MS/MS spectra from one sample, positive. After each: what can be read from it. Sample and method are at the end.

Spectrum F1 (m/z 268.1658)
mz=268.166 | rel=28.7 | label=precursor
mz=227.158 | rel=5.1
mz=226.155 | rel=55.5 | label=C11H20N3O2+ (loss of C2H2O)
mz=210.133 | rel=12.5
mz=209.129 | rel=100.0 | label=C11H17N2O2+ (loss of C2H5NO)
mz=181.132 | rel=5.7
mz=154.075 | rel=17.1 | label=C7H10N2O2+•
mz=153.065 | rel=4.2
mz=126.091 | rel=9.7 | label=C7H12NO+
mz=125.072 | rel=34.4 | label=C6H9N2O+
mz=121.077 | rel=4.4
mz=110.071 | rel=7.0 | label=C5H8N3+
mz=103.056 | rel=4.3
mz=98.059 | rel=5.4 | label=C5H8NO+
mz=97.077 | rel=4.9 | label=C5H9N2+
mz=84.081 | rel=29.7 | label=C5H10N+
mz=70.065 | rel=73.1 | label=C4H8N+
Result: Ion formula probably C13H22N3O3+. Confidence 0.62. It comes off at 132 s.
Chance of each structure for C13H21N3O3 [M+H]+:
  CC(=O)NCCCCC1NC(=O)C2CCCN2C1=O (in silico) 0.14
  none of these 0.86

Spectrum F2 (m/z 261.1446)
mz=261.146 | rel=4.2 | label=precursor
mz=245.093 | rel=23.8
mz=244.119 | rel=10.3 | label=C11H18NO5+ (loss of NH3)
mz=203.082 | rel=16.7
mz=198.112 | rel=21.8 | label=C10H16NO3+ (loss of CH5NO2)
mz=175.087 | rel=12.0 | label=C10H11N2O+ (loss of CH10O4)
mz=167.083 | rel=12.6
mz=157.076 | rel=4.5 | label=C10H9N2+
mz=150.059 | rel=5.3
mz=143.092 | rel=7.0
mz=142.050 | rel=6.4 | label=C6H8NO3+
mz=133.105 | rel=8.4
mz=132.102 | rel=39.2 | label=C6H14NO2+
mz=130.066 | rel=7.9 | label=C9H8N+
mz=130.050 | rel=17.1 | label=C5H8NO3+
mz=125.071 | rel=8.6 | label=C6H9N2O+
mz=120.079 | rel=5.3
mz=107.050 | rel=13.4 | label=C7H7O+
mz=103.054 | rel=8.2 | label=C8H7+
mz=102.056 | rel=4.4
mz=101.078 | rel=5.1
mz=100.076 | rel=46.4 | label=C5H10NO+
mz=91.055 | rel=51.1 | label=C7H7+
mz=86.097 | rel=98.3 | label=C5H12N+
mz=85.048 | rel=5.8
mz=84.081 | rel=7.1 | label=C5H10N+
mz=84.045 | rel=100.0 | label=C4H6NO+
mz=70.066 | rel=9.6 | label=C4H8N+
Result: [M+H]+ of C11H20N2O5; a weak lead is gamma-Glutamylleucine, CC(C)CC(NC(=O)CCC(N)C(=O)O)C(=O)O or something close to it. Class: Carboxylic acids and derivatives. Confidence 0.52. It comes off at 133 s.
Chance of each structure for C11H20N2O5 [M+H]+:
  gamma-Glutamylleucine, CC(C)CC(NC(=O)CCC(N)C(=O)O)C(=O)O 0.52
  gamma-Glu-Ile, CCC(C)C(NC(=O)CCC(N)C(=O)O)C(=O)O 0.11
  2-[[(4S)-4-amino-4-carboxybutanoyl]amino]hexanoic acid, CCCCC(NC(=O)CCC(N)C(=O)O)C(=O)O 0.03
  none of these 0.34

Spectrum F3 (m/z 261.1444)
mz=261.143 | rel=4.5 | label=precursor
mz=245.093 | rel=8.2
mz=244.118 | rel=6.5 | label=C11H18NO5+ (loss of NH3)
mz=213.088 | rel=4.3 | label=C9H13N2O4+ (loss of C2H8O)
mz=203.082 | rel=12.8
mz=198.113 | rel=13.0 | label=C10H16NO3+ (loss of CH5NO2)
mz=175.087 | rel=15.9 | label=C10H11N2O+ (loss of CH10O4)
mz=150.059 | rel=4.8
mz=143.094 | rel=6.5
mz=133.105 | rel=4.5
mz=132.103 | rel=29.9 | label=C6H14NO2+
mz=130.065 | rel=11.6 | label=C9H8N+
mz=130.050 | rel=15.4 | label=C5H8NO3+
mz=125.071 | rel=4.6 | label=C6H9N2O+
mz=120.084 | rel=5.9
mz=107.049 | rel=5.6 | label=C7H7O+
mz=104.053 | rel=10.6
mz=103.054 | rel=4.1 | label=C8H7+
mz=102.055 | rel=4.9 | label=C4H8NO2+
mz=101.079 | rel=4.7
mz=100.076 | rel=65.0 | label=C5H10NO+
mz=91.054 | rel=47.1 | label=C7H7+
mz=87.099 | rel=5.1
mz=86.097 | rel=86.1 | label=C5H12N+
mz=86.062 | rel=4.2
mz=85.047 | rel=5.2
mz=84.081 | rel=12.1 | label=C5H10N+
mz=84.044 | rel=100.0 | label=C4H6NO+
mz=74.060 | rel=4.1 | label=C3H8NO+
mz=72.081 | rel=4.4 | label=C4H10N+
mz=70.065 | rel=6.5 | label=C4H8N+
Result: [M+H]+ of C11H20N2O5; a weak lead is gamma-Glutamylleucine, CC(C)CC(NC(=O)CCC(N)C(=O)O)C(=O)O or something close to it. Confidence 0.52. It comes off at 134 s.
Chance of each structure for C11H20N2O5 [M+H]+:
  gamma-Glutamylleucine, CC(C)CC(NC(=O)CCC(N)C(=O)O)C(=O)O 0.52
  gamma-Glu-Ile, CCC(C)C(NC(=O)CCC(N)C(=O)O)C(=O)O 0.19
  2-[[(4S)-4-amino-4-carboxybutanoyl]amino]hexanoic acid, CCCCC(NC(=O)CCC(N)C(=O)O)C(=O)O 0.05
  none of these 0.24

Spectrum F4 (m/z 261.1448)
mz=245.092 | rel=10.3
mz=244.119 | rel=10.1 | label=C11H18NO5+ (loss of NH3)
mz=203.083 | rel=15.1
mz=198.114 | rel=11.6 | label=C10H16NO3+ (loss of CH5NO2)
mz=175.088 | rel=10.9 | label=C10H11N2O+ (loss of CH10O4)
mz=167.081 | rel=4.9 | label=C8H11N2O2+ (loss of C3H10O3)
mz=150.059 | rel=7.4
mz=146.061 | rel=4.1
mz=143.093 | rel=7.8
mz=132.102 | rel=27.0 | label=C6H14NO2+
mz=130.065 | rel=9.4 | label=C9H8N+
mz=130.050 | rel=12.5 | label=C5H8NO3+
mz=125.071 | rel=5.6 | label=C6H9N2O+
mz=107.050 | rel=6.3 | label=C7H7O+
mz=104.053 | rel=6.7
mz=100.076 | rel=48.4 | label=C5H10NO+
mz=91.054 | rel=47.0 | label=C7H7+
mz=86.097 | rel=69.3 | label=C5H12N+
mz=85.051 | rel=4.4
mz=84.081 | rel=5.6 | label=C5H10N+
mz=84.044 | rel=100.0 | label=C4H6NO+
mz=72.081 | rel=6.7 | label=C4H10N+
mz=70.065 | rel=8.5 | label=C4H8N+
Result: [M+H]+ of C11H20N2O5; a weak lead is gamma-Glutamylleucine, CC(C)CC(NC(=O)CCC(N)C(=O)O)C(=O)O or something close to it. Confidence 0.52. It comes off at 135 s.
Chance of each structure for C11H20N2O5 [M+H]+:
  gamma-Glutamylleucine, CC(C)CC(NC(=O)CCC(N)C(=O)O)C(=O)O 0.52
  gamma-Glu-Ile, CCC(C)C(NC(=O)CCC(N)C(=O)O)C(=O)O 0.11
  none of these 0.37

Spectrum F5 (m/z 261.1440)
mz=245.092 | rel=12.7
mz=244.117 | rel=6.7 | label=C11H18NO5+ (loss of NH3)
mz=213.086 | rel=5.1 | label=C9H13N2O4+ (loss of C2H8O)
mz=203.082 | rel=9.9
mz=198.113 | rel=11.5 | label=C10H16NO3+ (loss of CH5NO2)
mz=175.087 | rel=11.5 | label=C10H11N2O+ (loss of CH10O4)
mz=167.083 | rel=6.0
mz=150.059 | rel=9.4
mz=143.092 | rel=9.2
mz=142.050 | rel=6.4 | label=C6H8NO3+
mz=133.105 | rel=5.7
mz=133.033 | rel=5.2
mz=132.102 | rel=39.9 | label=C6H14NO2+
mz=130.065 | rel=7.1 | label=C9H8N+
mz=130.049 | rel=14.6 | label=C5H8NO3+
mz=125.071 | rel=4.7 | label=C6H9N2O+
mz=120.080 | rel=14.7 | label=C8H10N+
mz=107.049 | rel=7.2 | label=C7H7O+
mz=103.053 | rel=6.8
mz=102.055 | rel=7.6 | label=C4H8NO2+
mz=100.076 | rel=75.5 | label=C5H10NO+
mz=91.054 | rel=44.1 | label=C7H7+
mz=86.097 | rel=100.0 | label=C5H12N+
mz=86.059 | rel=6.4 | label=C4H8NO+
mz=85.047 | rel=8.6
mz=84.082 | rel=9.9 | label=C5H10N+
mz=84.044 | rel=93.5 | label=C4H6NO+
mz=74.060 | rel=4.1 | label=C3H8NO+
mz=70.065 | rel=5.1 | label=C4H8N+
Result: [M+H]+ of C11H20N2O5; a weak lead is gamma-Glutamylleucine, CC(C)CC(NC(=O)CCC(N)C(=O)O)C(=O)O or something close to it. Confidence 0.52. It comes off at 135 s.
Chance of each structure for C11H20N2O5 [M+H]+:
  gamma-Glutamylleucine, CC(C)CC(NC(=O)CCC(N)C(=O)O)C(=O)O 0.52
  gamma-Glu-Ile, CCC(C)C(NC(=O)CCC(N)C(=O)O)C(=O)O 0.11
  2-[[(4S)-4-amino-4-carboxybutanoyl]amino]hexanoic acid, CCCCC(NC(=O)CCC(N)C(=O)O)C(=O)O 0.04
  none of these 0.33

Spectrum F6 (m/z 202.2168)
mz=202.216 | rel=92.9 | label=precursor
mz=155.088 | rel=4.5
mz=154.089 | rel=4.1
mz=128.062 | rel=6.2
mz=114.092 | rel=8.6
mz=110.100 | rel=4.4
mz=87.099 | rel=5.1
mz=86.097 | rel=21.1 | label=C5H12N+
mz=85.101 | rel=84.7 | label=C6H13+
mz=85.077 | rel=6.4
mz=84.080 | rel=4.6 | label=C5H10N+
mz=83.087 | rel=6.9
mz=79.055 | rel=7.7
mz=76.076 | rel=81.8 | label=C3H10NO+
mz=72.091 | rel=5.0
mz=71.086 | rel=100.0 | label=C5H11+
Result: C12H28NO+; most likely C12H27NO as [M+H]+. No structure assigned. Confidence 0.84. It comes off at 136 s.

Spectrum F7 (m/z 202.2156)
mz=202.217 | rel=100.0 | label=precursor
mz=187.061 | rel=3.9
mz=185.190 | rel=3.4 | label=C12H25O+ (loss of NH3)
mz=165.127 | rel=3.9
mz=156.066 | rel=5.0
mz=154.086 | rel=4.3
mz=142.083 | rel=3.6
mz=109.022 | rel=3.6
mz=86.106 | rel=7.2
mz=86.097 | rel=7.2 | label=C5H12N+
mz=85.101 | rel=60.8 | label=C6H13+
mz=84.080 | rel=11.8 | label=C5H10N+
mz=83.087 | rel=5.6
mz=81.070 | rel=3.4 | label=C6H9+
mz=76.076 | rel=80.6 | label=C3H10NO+
mz=72.093 | rel=3.6
mz=72.080 | rel=6.8 | label=C4H10N+
mz=71.086 | rel=70.7 | label=C5H11+
mz=69.069 | rel=3.7 | label=C5H9+
Result: C12H28NO+; most likely C12H27NO as [M+H]+. No structure assigned. Confidence 0.84. It comes off at 137 s.

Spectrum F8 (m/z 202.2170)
mz=202.217 | rel=100.0 | label=precursor
mz=186.055 | rel=6.8
mz=162.142 | rel=3.3
mz=142.957 | rel=3.9
mz=130.083 | rel=5.3
mz=130.065 | rel=5.2
mz=118.063 | rel=6.0
mz=115.039 | rel=4.8
mz=112.084 | rel=3.6
mz=106.049 | rel=4.0
mz=105.069 | rel=5.0
mz=91.055 | rel=5.6
mz=86.097 | rel=12.4 | label=C5H12N+
mz=85.101 | rel=56.7 | label=C6H13+
mz=83.086 | rel=5.1 | label=C6H11+
mz=77.079 | rel=4.6
mz=76.076 | rel=81.7 | label=C3H10NO+
mz=72.088 | rel=6.7
mz=71.086 | rel=70.8 | label=C5H11+
mz=70.072 | rel=3.4
Result: C12H28NO+; most likely C12H27NO as [M+H]+. No structure assigned. Confidence 0.84. It comes off at 139 s.

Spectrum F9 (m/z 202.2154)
mz=202.216 | rel=100.0 | label=precursor
mz=187.063 | rel=4.0
mz=186.058 | rel=3.1
mz=141.004 | rel=3.6
mz=140.053 | rel=3.9
mz=130.066 | rel=6.5
mz=115.058 | rel=5.1
mz=114.091 | rel=3.0
mz=102.070 | rel=3.1
mz=94.056 | rel=3.9
mz=86.101 | rel=4.4
mz=85.101 | rel=49.0 | label=C6H13+
mz=85.064 | rel=3.8 | label=C5H9O+
mz=79.054 | rel=9.4
mz=76.076 | rel=74.5 | label=C3H10NO+
mz=72.091 | rel=3.3
mz=71.086 | rel=72.0 | label=C5H11+
mz=69.072 | rel=3.4
mz=66.034 | rel=3.6
Result: C12H28NO+; most likely C12H27NO as [M+H]+. No structure assigned. Confidence 0.85. It comes off at 141 s.

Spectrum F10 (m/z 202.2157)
mz=202.217 | rel=89.5 | label=precursor
mz=187.062 | rel=4.7
mz=185.191 | rel=4.4 | label=C12H25O+ (loss of NH3)
mz=147.047 | rel=5.3
mz=141.959 | rel=4.7
mz=141.103 | rel=4.6
mz=91.054 | rel=5.7
mz=86.097 | rel=9.5 | label=C5H12N+
mz=85.101 | rel=69.1 | label=C6H13+
mz=83.085 | rel=6.8 | label=C6H11+
mz=79.055 | rel=5.5
mz=77.078 | rel=5.5
mz=76.076 | rel=96.3 | label=C3H10NO+
mz=71.086 | rel=100.0 | label=C5H11+
Result: C12H28NO+; most likely C12H27NO as [M+H]+. No structure assigned. Confidence 0.85. It comes off at 142 s.

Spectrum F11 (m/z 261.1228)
mz=261.124 | rel=9.6 | label=precursor
mz=246.094 | rel=4.4
mz=245.091 | rel=27.0 | label=C13H13N2O3+ (loss of CH4)
mz=203.082 | rel=22.5 | label=C11H11N2O2+ (loss of C3H6O)
mz=175.088 | rel=23.0 | label=C10H11N2O+ (loss of C4H6O2)
mz=155.081 | rel=10.1
mz=153.066 | rel=4.1 | label=C7H9N2O2+
mz=147.044 | rel=7.3 | label=C9H7O2+
mz=143.093 | rel=10.2
mz=136.075 | rel=21.0 | label=C8H10NO+
mz=132.102 | rel=5.3
mz=130.066 | rel=8.1 | label=C9H8N+
mz=130.049 | rel=4.9 | label=C5H8NO3+
mz=125.071 | rel=18.2 | label=C6H9N2O+
mz=120.081 | rel=19.8 | label=C8H10N+
mz=114.054 | rel=5.3 | label=C5H8NO2+
mz=108.054 | rel=6.3
mz=107.050 | rel=92.1 | label=C7H7O+
mz=103.054 | rel=7.1 | label=C8H7+
mz=101.079 | rel=7.3
mz=100.075 | rel=37.3 | label=C5H10NO+
mz=91.054 | rel=100.0 | label=C7H7+
mz=86.096 | rel=10.4 | label=C5H12N+
mz=84.081 | rel=4.9 | label=C5H10N+
mz=84.044 | rel=24.8 | label=C4H6NO+
mz=79.054 | rel=4.0 | label=C6H7+
mz=77.039 | rel=6.0 | label=C6H5+
mz=71.071 | rel=6.1
mz=70.065 | rel=34.9 | label=C4H8N+
Result: [M+H]+ of C14H16N2O3; probably cyclo(tyrosyl-prolyl), O=C1NC(Cc2ccc(O)cc2)C(=O)N2CCCC12 or a near isomer. Confidence 0.79. It comes off at 145 s.
Chance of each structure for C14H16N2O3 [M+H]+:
  cyclo(tyrosyl-prolyl), O=C1NC(Cc2ccc(O)cc2)C(=O)N2CCCC12 0.79
  O=C1NC2CCCN(C2=O)C1Cc1ccc(O)cc1 0.04
  none of these 0.17

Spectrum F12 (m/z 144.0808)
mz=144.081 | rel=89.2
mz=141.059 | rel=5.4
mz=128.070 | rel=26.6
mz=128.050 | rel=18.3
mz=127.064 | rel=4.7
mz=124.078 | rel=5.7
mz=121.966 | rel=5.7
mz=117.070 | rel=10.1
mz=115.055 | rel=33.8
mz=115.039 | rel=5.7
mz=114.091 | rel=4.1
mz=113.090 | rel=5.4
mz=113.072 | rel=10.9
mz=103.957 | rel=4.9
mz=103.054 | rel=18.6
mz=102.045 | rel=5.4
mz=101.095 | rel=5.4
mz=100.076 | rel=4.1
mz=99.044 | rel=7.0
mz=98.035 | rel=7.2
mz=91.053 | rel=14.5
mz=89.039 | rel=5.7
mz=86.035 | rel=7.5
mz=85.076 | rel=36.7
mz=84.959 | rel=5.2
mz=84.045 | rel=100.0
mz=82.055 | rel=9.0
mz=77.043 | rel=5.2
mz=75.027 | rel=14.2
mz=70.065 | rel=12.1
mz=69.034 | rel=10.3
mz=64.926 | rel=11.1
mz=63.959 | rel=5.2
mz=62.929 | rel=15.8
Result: The ion is C10H10N+. A better scan would help confirm this. It comes off at 150 s.

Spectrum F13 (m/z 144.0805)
mz=144.081 | rel=100.0 | label=precursor
mz=142.068 | rel=9.0
mz=141.065 | rel=2.6
mz=128.072 | rel=2.5
mz=128.052 | rel=2.8
mz=123.039 | rel=3.4
mz=121.967 | rel=2.5
mz=117.059 | rel=8.0
mz=116.068 | rel=6.5
mz=116.056 | rel=8.6
mz=115.054 | rel=39.3 | label=C9H7+ (loss of CH3N)
mz=112.050 | rel=3.6
mz=106.047 | rel=2.6
mz=103.054 | rel=19.9 | label=C8H7+ (loss of C2H3N)
mz=102.046 | rel=6.9 | label=C8H6+•
mz=98.043 | rel=4.3
mz=96.045 | rel=3.5
mz=95.047 | rel=6.7
mz=91.055 | rel=3.4 | label=C7H7+ (loss of C3H3N)
mz=91.018 | rel=2.5
mz=90.043 | rel=2.9
mz=89.039 | rel=18.7 | label=C7H5+ (loss of C3H5N)
mz=85.075 | rel=5.2
mz=85.065 | rel=3.4
mz=85.051 | rel=3.9
mz=84.044 | rel=48.4
mz=83.963 | rel=3.5
mz=81.038 | rel=2.2
mz=77.039 | rel=10.9 | label=C6H5+ (loss of C4H5N)
mz=75.022 | rel=7.7
mz=74.014 | rel=4.3
mz=70.065 | rel=2.6
mz=70.028 | rel=2.9
mz=66.032 | rel=3.5
mz=62.929 | rel=5.3
mz=62.014 | rel=2.8
Result: The ion is C10H10N+. Confidence 0.99. It comes off at 153 s.

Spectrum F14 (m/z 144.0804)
mz=144.081 | rel=100.0 | label=precursor
mz=142.062 | rel=1.9
mz=130.063 | rel=1.9
mz=129.054 | rel=3.4
mz=128.050 | rel=11.7 | label=C9H6N+ (loss of CH4)
mz=126.065 | rel=2.1
mz=126.054 | rel=1.4
mz=121.967 | rel=1.5
mz=118.066 | rel=3.1 | label=C8H8N+ (loss of C2H2)
mz=117.070 | rel=8.4 | label=C9H9+ (loss of HCN)
mz=117.058 | rel=5.6
mz=117.029 | rel=1.6
mz=116.061 | rel=8.3
mz=115.054 | rel=18.3 | label=C9H7+ (loss of CH3N)
mz=113.070 | rel=3.4
mz=113.041 | rel=1.4
mz=112.053 | rel=2.8
mz=105.046 | rel=1.9
mz=103.054 | rel=14.3 | label=C8H7+ (loss of C2H3N)
mz=102.046 | rel=9.3 | label=C8H6+•
mz=101.045 | rel=3.4
mz=98.095 | rel=3.0
mz=96.045 | rel=2.1
mz=91.054 | rel=11.8 | label=C7H7+ (loss of C3H3N)
mz=90.046 | rel=5.6 | label=C7H6+•
mz=89.038 | rel=16.0 | label=C7H5+ (loss of C3H5N)
mz=86.060 | rel=3.1
mz=85.076 | rel=3.4
mz=84.044 | rel=18.8
mz=78.041 | rel=2.0
mz=77.038 | rel=7.0 | label=C6H5+ (loss of C4H5N)
mz=76.031 | rel=1.7
mz=75.023 | rel=5.8
mz=69.008 | rel=1.7
mz=63.018 | rel=2.7
mz=48.974 | rel=1.6
Result: The ion is C10H10N+. Confidence 1.00. It comes off at 154 s.

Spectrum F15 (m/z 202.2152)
mz=202.217 | rel=100.0 | label=precursor
mz=185.190 | rel=3.4 | label=C12H25O+ (loss of NH3)
mz=183.103 | rel=3.3
mz=169.074 | rel=3.3
mz=168.070 | rel=3.8
mz=154.064 | rel=3.5
mz=143.072 | rel=4.5
mz=136.079 | rel=4.0
mz=128.943 | rel=3.4
mz=107.049 | rel=3.5
mz=103.051 | rel=4.9
mz=90.046 | rel=3.1
mz=86.101 | rel=3.6
mz=85.101 | rel=58.1 | label=C6H13+
mz=84.080 | rel=7.0 | label=C5H10N+
mz=83.085 | rel=6.9 | label=C6H11+
mz=77.079 | rel=3.2
mz=76.076 | rel=78.1 | label=C3H10NO+
mz=72.087 | rel=4.3
mz=71.933 | rel=3.3
mz=71.085 | rel=74.4 | label=C5H11+
mz=70.968 | rel=3.3
mz=70.074 | rel=3.3
Result: C12H28NO+; most likely C12H27NO as [M+H]+. No structure assigned. Confidence 0.84. It comes off at 156 s.

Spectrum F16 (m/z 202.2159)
mz=202.216 | rel=84.2 | label=precursor
mz=169.077 | rel=5.2
mz=94.029 | rel=4.4
mz=86.102 | rel=5.0
mz=86.061 | rel=7.8
mz=85.102 | rel=70.0 | label=C6H13+
mz=84.082 | rel=4.7 | label=C5H10N+
mz=83.085 | rel=7.3 | label=C6H11+
mz=76.076 | rel=100.0 | label=C3H10NO+
mz=71.086 | rel=96.5 | label=C5H11+
Result: C12H28NO+; most likely C12H27NO as [M+H]+. No structure assigned. Confidence 0.84. It comes off at 164 s.

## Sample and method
Sample origin: Penicillium citrinum
Mass spectrometer: impact II
Preparation in this study: Fungal extracts analyzed on a Bruker Impact II QTOF mass spectrometer.
Run details: material: fungal extract
Dataset: Set of Amazonian fungal strains part 3
